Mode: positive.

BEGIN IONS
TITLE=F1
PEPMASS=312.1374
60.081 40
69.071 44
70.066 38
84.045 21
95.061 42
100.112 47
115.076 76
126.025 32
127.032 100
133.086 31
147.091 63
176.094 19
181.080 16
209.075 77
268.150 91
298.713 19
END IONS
Small ions: 133.086 C6H13O3+, 115.076 C6H11O2+, 100.112 C6H14N+, 95.061 C5H7N2+, 84.045 C4H6NO+. Collision energy 27.5.

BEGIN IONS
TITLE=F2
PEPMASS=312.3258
55.055 2 C4H7+
55.894 1
57.071 15 C4H9+
69.071 3 C5H9+
71.050 2 C4H7O+
71.086 4 C5H11+
74.061 5 C3H8NO+
83.086 1 C6H11+
88.076 15 C4H10NO+
102.092 8 C5H12NO+
116.107 3 C6H14NO+ (loss of C14H28)
130.123 3 C7H16NO+ (loss of C13H26)
256.263 32 C16H34NO+ (loss of C4H8)
297.290 2
312.326 100 precursor
END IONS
[M+H]+ of C20H41NO; a weak lead is N-(4-methylpentyl)tetradecanamide, CCCCCCCCCCCCCC(=O)NCCCC(C)C or something close to it. Likely class: Fatty Acyls. Collision energy 27.5.

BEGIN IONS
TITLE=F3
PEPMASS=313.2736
50.992 4
53.003 5 C3HO+
55.055 12 C4H7+
57.034 35 C3H5O+
57.071 98 C4H9+
67.055 27 C5H7+
69.071 18 C5H9+
71.086 67 C5H11+
81.070 23 C6H9+
83.086 17 C6H11+
85.102 31 C6H13+
95.086 37 C7H11+
97.102 8 C7H13+
109.101 16 C8H13+
123.117 5 C9H15+ (loss of C10H22O3)
239.236 9 C16H31O+ (loss of C3H6O2)
313.273 100 precursor
END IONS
Probably MG 16:0, C19H38O4, as [M+H-H2O]+. Collision energy 27.5.

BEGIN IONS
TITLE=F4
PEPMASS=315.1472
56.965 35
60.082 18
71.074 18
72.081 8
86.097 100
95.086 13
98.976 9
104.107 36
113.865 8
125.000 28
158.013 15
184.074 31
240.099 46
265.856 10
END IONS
Small ions: 104.107 C5H14NO+, 95.086 C7H11+, 86.097 C5H12N+. Collision energy 27.5.

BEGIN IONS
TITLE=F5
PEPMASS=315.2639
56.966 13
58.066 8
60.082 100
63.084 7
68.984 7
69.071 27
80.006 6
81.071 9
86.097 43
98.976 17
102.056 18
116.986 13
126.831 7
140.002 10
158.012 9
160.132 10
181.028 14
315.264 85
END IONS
Small ions: 86.097 C5H12N+, 81.071 C6H9+, 69.071 C5H9+. Collision energy 27.5.

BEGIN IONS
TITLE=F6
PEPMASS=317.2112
55.055 22 C4H7+
57.071 19 C4H9+
67.055 81 C5H7+
79.055 11 C6H7+
81.071 33 C6H9+
87.044 15 C4H7O2+
91.055 10 C7H7+
93.071 22 C7H9+
95.050 52 C6H7O+
95.086 25 C7H11+
105.071 20 C8H9+
107.086 42 C8H11+
109.065 26 C7H9O+
109.102 100 C8H13+
119.086 57 C9H11+ (loss of C11H18O3)
121.102 11 C9H13+ (loss of C11H16O3)
123.081 25 C8H11O+ (loss of C12H18O2)
133.066 8
135.081 13 C9H11O+ (loss of C11H18O2)
137.096 67 C9H13O+ (loss of C11H16O2)
145.101 11 C11H13+ (loss of C9H16O3)
147.116 12 C11H15+ (loss of C9H14O3)
151.075 59 C9H11O2+ (loss of C11H18O)
189.127 14
207.138 23 C13H19O2+ (loss of C7H10O)
317.211 62 precursor
END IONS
Ion C20H29O3+, likely [M+H]+ of C20H28O3; structure open. Collision energy 27.5.

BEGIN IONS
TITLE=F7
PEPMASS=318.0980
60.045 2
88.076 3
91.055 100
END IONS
Small ions: 91.055 C7H7+. Formula candidates: C17H20NOS2+, score 0.53; C16H16NO6+, score 0.32. The first would be C17H19NOS2 as [M+H]+. Collision energy 27.5.

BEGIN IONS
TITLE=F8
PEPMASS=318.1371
56.966 5
57.071 5 C4H9+
60.082 8 C3H10N+
67.055 7 C5H7+
69.034 7 C4H5O+
69.071 48 C5H9+
70.066 5 C4H8N+
72.081 4 C4H10N+
74.006 11 C2H4NS+
84.045 5 C4H6NO+
86.097 26 C5H12N+
88.040 8 C3H6NO2+
93.070 9 C7H9+
95.086 15 C7H11+
107.086 8 C8H11+
111.117 44 C8H15+
121.101 12 C9H13+ (loss of C5H11NO5S)
135.117 11 C10H15+ (loss of C4H9NO5S)
137.097 6 C9H13O+ (loss of C5H11NO4S)
139.112 8 C9H15O+ (loss of C5H9NO4S)
159.149 10
179.106 9 C11H15O2+ (loss of C3H9NO3S)
222.793 6
254.121 27 C13H20NO2S+ (loss of CH2O2 + H2O)
272.132 12 C13H22NO3S+ (loss of CH2O2)
274.151 5
283.100 9 C14H19O4S+ (loss of H2O + NH3)
300.125 30
301.111 9 C14H21O5S+ (loss of NH3)
318.137 100 precursor
END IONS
Ion formula probably C14H24NO5S+. Collision energy 27.5.

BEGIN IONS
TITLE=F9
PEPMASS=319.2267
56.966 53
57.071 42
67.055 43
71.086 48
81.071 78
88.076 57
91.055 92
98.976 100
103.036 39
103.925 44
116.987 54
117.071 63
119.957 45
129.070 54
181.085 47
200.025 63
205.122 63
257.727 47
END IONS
Ion C20H31O3+, likely [M+H]+ of C20H30O3; structure open. Collision energy 27.5.

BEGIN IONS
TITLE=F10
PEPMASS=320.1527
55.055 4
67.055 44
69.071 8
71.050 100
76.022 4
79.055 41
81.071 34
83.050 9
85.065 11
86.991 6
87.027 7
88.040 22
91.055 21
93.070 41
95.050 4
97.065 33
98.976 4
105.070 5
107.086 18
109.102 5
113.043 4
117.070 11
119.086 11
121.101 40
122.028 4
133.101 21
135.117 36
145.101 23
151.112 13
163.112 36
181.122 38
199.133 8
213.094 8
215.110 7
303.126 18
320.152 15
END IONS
Mass differences fit NH3 to 303.126. Small ions: 163.112 C11H15O+, 151.112 C10H15O+, 145.101 C11H13+, 135.117 C10H15+, 133.101 C10H13+, 121.101 C9H13+, 119.086 C9H11+, 117.070 C9H9+, 109.102 C8H13+, 107.086 C8H11+, 105.070 C8H9+, 97.065 C6H9O+, 93.070 C7H9+, 91.055 C7H7+, 88.040 C3H6NO2+, 85.065 C5H9O+, 83.050 C5H7O+, 81.071 C6H9+, 79.055 C6H7+, 71.050 C4H7O+. Collision energy 27.5.

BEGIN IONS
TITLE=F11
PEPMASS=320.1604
58.066 5 C3H8N+
70.066 45 C4H8N+
72.081 3
86.097 3
88.076 100 C4H10NO+
98.061 4
146.060 2
188.070 4 C11H10NO2+ (loss of C5H12N2O2)
205.097 2
320.159 12 precursor
END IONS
Ion C16H22N3O4+, likely [M+H]+ of C16H21N3O4; structure open. Collision energy 27.5.

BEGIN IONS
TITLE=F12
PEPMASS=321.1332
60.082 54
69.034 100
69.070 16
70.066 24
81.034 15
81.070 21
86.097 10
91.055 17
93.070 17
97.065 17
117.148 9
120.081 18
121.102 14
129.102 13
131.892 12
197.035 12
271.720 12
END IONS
Small ions: 121.102 C9H13+, 120.081 C8H10N+, 97.065 C6H9O+, 93.070 C7H9+, 91.055 C7H7+, 86.097 C5H12N+, 81.070 C6H9+, 69.070 C5H9+, 69.034 C4H5O+. Collision energy 27.5.

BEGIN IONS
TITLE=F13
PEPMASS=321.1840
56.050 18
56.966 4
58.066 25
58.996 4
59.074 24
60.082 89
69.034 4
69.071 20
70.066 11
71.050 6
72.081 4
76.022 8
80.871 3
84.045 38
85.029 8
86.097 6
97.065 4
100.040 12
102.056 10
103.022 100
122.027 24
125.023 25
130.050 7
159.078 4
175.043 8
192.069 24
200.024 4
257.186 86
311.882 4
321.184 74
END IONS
Small ions: 130.050 C5H8NO3+, 102.056 C4H8NO2+, 86.097 C5H12N+, 85.029 C4H5O2+, 84.045 C4H6NO+. Collision energy 27.5.

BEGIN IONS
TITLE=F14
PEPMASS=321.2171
57.071 3 C4H9+
58.066 15 C3H8N+
59.074 3
60.082 49 C3H10N+
69.034 3 C4H5O+
69.070 7 C5H9+
74.024 25 C2H4NO2+
79.055 2
83.050 3 C5H7O+
86.097 20 C5H12N+
88.040 3 C3H6NO2+
91.055 2
103.055 23 C8H7+
105.070 37 C8H9+
112.076 7 C6H10NO+
130.086 16 C6H12NO2+ (loss of C12H17NO)
131.049 9 C9H7O+ (loss of C9H22N2O2)
131.085 2
132.082 2
132.102 4 C6H14NO2+ (loss of C12H15NO)
188.143 3 C13H18N+ (loss of C5H11NO3)
216.138 4 C14H18NO+ (loss of C4H11NO2)
220.133 4 C13H18NO2+ (loss of C5H11NO)
230.046 1
234.148 5
262.143 3
269.194 2
321.217 100 precursor
END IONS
Ion formula probably C18H29N2O3+. Collision energy 27.5.
Candidates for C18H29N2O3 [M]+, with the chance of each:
- 0.11 CC(C)CC(NC(=O)C(Cc1ccccc1)[N+](C)(C)C)C(=O)O (in silico)
- 0.89 something else

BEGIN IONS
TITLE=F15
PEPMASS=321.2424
67.055 90 C5H7+
69.071 40 C5H9+
79.055 49 C6H7+
80.948 70
81.070 100 C6H9+
91.055 62 C7H7+
93.070 71 C7H9+
105.070 38 C8H9+
131.085 50 C10H11+ (loss of C10H22O3)
205.159 59 C14H21O+ (loss of C6H12O2)
END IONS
Ion C20H33O3+, likely [M+H]+ of C20H32O3; structure open. Likely class: Fatty Acyls. Collision energy 27.5.

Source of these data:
Study organism: Physcomitrium patens
Acquired on: Q Exactive
Dataset: Reference metabolome of Physcomitrium patens, several tissues, redundant spectra removed
